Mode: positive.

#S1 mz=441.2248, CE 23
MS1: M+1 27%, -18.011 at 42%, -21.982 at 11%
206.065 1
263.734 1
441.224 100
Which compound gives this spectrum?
Ion formula probably C24H34NaO6+. Another ion of the same compound would help confirm this. Retention 15.4 min.

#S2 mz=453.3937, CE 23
57.070 3 C4H9+
81.070 6 C6H9+
117.994 3
155.143 7 C10H19O+
183.174 3 C12H23O+
211.205 3 C14H27O+
356.128 3
385.430 3
418.685 3
453.394 100 C28H53O4+ (precursor)
Annotation?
Ion formula probably C28H53O4+. The spectrum may be mixed. Retention 15.4 min.
Chance of each structure for C28H52O4 [M+H]+: didecyl cyclohexane-1,2-dicarboxylate, CCCCCCCCCCOC(=O)C1CCCCC1C(=O)OCCCCCCCCCC 0.20 | bis(8-methylnonyl) cyclohexane-1,2-dicarboxylate, CC(C)CCCCCCCOC(=O)C1CCCCC1C(=O)OCCCCCCCC(C)C 0.07 | CCCCCCCCOC(=O)C1CCCCC1C(=O)OCCCCCCCCCC(C)C 0.06 | CCCCC(CC)COC(=O)C1CCCCC1C(=O)OCCCCCCCCCC(C)C 0.04 | not listed 0.63

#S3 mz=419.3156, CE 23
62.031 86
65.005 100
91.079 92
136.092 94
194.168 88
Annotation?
Ion formula probably C26H43O4+. The spectrum may be mixed. Retention 15.4 min.

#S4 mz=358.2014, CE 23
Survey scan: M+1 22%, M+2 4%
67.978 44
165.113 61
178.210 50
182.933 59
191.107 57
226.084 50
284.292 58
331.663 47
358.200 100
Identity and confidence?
Ion formula probably C21H28NO4+. Retention 15.4 min.

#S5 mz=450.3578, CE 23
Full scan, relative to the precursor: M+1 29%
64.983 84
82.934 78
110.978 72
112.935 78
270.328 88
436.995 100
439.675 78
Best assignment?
Ion formula probably C27H48NO4+. Some main peaks are unassigned, so the spectrum may be mixed. Retention 15.4 min.

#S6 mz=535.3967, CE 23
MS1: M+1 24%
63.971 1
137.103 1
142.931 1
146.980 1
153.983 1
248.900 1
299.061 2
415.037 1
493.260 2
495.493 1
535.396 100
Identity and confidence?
Reads as siloxane background ion. A better scan would help confirm this. Retention 15.4 min.

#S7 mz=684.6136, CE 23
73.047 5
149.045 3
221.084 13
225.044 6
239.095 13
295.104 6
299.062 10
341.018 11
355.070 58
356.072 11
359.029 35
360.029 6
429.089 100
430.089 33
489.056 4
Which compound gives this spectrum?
Reads as siloxane background ion. The spectrum may be mixed. Retention 15.4 min.

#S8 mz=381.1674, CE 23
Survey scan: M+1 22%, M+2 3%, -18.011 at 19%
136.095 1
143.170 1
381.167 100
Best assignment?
Ion formula probably C21H26NaO5+. Another ion of the same compound would help confirm this. Retention 15.4 min.

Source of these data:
Source: Homo sapiens
Acquired on: Thermo Orbitrap Exploris 240
This injection: time: 48 hours post infection; strain: HFF-hTERT fibroblasts; treatment: mock infection; material: cultured fibroblast cells; chromatography: Reversed phase; Phenomenex Kinetex C18 (100 x 2.1mm,2.6um)
Title: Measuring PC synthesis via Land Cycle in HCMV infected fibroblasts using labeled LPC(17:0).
